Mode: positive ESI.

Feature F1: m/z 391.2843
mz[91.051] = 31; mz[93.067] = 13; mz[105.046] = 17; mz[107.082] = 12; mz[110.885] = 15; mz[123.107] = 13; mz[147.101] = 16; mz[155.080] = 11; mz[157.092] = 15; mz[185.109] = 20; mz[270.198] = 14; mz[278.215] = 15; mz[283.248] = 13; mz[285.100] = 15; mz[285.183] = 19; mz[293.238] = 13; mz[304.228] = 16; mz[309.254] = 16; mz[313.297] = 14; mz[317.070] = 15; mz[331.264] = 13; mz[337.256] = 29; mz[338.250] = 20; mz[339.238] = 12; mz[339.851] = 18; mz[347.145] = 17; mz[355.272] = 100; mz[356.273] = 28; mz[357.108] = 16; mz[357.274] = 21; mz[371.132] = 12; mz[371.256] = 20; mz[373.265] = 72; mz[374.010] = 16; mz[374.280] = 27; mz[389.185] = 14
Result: Best ion formula, uncertain: C24H39O4+. Much of the strong signal is not assigned to this ion. RT 1235 s.

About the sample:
Species: Bacteria (unidentified marine isolate)
Instrument: micrOTOF-Q II
Study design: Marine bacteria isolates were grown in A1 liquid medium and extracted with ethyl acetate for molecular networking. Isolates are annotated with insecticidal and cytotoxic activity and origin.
Extract: ethyl acetate
Medium: A1 liquid medium
Insecticidal activity class: C
Material: bacterial culture extract
Method: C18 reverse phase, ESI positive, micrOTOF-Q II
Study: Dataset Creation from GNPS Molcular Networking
